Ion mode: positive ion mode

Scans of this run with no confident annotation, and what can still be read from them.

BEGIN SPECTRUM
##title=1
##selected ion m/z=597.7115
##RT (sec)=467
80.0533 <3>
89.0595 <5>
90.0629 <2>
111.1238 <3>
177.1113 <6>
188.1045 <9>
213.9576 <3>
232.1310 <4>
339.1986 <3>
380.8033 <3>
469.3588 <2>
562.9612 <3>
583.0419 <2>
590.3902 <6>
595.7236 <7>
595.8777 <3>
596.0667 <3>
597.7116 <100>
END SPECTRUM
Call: Low-mass fragments fit 89.0595 C4H9O2+. Possible markers: 89.0595 (polyethylene glycol unit). Formula: undetermined. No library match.

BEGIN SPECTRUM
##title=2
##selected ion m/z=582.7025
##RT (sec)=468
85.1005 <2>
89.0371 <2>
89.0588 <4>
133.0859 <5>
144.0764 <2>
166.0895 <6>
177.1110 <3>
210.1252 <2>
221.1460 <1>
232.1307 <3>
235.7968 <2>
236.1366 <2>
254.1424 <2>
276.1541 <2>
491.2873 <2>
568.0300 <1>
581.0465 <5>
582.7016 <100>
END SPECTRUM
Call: Low-mass fragments fit 144.0764 C5H10N3O2+, 133.0859 C6H13O3+, 89.0588 C4H9O2+, 85.1005 C6H13+. Possible markers: 133.0859 (polyethylene glycol unit), 89.0588 (polyethylene glycol unit). Formula: undetermined. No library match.

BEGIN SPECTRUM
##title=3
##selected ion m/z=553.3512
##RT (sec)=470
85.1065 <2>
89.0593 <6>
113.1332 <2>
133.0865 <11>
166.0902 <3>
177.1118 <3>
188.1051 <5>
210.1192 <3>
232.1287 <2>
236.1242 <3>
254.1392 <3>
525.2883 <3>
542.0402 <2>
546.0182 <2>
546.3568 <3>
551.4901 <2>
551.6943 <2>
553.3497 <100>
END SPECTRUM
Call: Best ion formula, uncertain: C32H50NaO6+. A better scan would help confirm this.

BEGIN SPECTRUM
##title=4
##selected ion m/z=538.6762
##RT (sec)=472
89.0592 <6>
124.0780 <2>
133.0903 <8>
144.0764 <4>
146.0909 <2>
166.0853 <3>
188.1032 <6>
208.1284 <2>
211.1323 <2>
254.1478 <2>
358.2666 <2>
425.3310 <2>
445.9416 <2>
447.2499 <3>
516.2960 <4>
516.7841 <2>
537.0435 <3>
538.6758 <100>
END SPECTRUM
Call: Low-mass fragments fit 144.0764 C5H10N3O2+, 89.0592 C4H9O2+. Possible markers: 89.0592 (polyethylene glycol unit). Formula: undetermined. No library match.

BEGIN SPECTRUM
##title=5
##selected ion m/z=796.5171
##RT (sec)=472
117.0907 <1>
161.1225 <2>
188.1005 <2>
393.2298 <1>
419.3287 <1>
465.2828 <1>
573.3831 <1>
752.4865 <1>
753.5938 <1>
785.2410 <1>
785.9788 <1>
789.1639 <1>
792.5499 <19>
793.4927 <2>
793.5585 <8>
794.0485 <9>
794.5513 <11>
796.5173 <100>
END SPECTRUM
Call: Low-mass fragments fit 117.0907 C6H13O2+. Formula: undetermined. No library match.

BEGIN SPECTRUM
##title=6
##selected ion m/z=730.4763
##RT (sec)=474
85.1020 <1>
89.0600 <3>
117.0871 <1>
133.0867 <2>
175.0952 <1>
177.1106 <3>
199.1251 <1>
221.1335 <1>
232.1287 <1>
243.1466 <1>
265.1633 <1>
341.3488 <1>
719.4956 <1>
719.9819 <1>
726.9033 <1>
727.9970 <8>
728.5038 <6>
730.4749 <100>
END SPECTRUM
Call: Low-mass fragments fit 89.0600 C4H9O2+. Possible markers: 89.0600 (polyethylene glycol unit). Formula: undetermined. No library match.

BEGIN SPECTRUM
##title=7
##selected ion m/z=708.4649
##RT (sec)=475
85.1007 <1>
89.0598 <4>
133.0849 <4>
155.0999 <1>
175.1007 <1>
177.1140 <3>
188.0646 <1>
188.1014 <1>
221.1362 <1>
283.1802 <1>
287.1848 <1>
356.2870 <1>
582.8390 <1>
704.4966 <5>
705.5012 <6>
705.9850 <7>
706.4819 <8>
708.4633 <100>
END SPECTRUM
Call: Low-mass fragments fit 89.0598 C4H9O2+, 85.1007 C6H13+. Possible markers: 89.0598 (polyethylene glycol unit). Formula: undetermined. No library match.

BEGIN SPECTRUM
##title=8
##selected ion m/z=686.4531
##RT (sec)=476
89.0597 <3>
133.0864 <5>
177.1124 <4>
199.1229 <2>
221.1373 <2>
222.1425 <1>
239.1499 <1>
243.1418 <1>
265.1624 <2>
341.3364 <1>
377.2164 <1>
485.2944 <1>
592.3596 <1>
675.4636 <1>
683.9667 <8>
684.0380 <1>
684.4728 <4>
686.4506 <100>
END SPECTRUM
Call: Low-mass fragments fit 133.0864 C6H13O3+, 89.0597 C4H9O2+. Possible markers: 133.0864 (polyethylene glycol unit), 89.0597 (polyethylene glycol unit). Formula: undetermined. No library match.
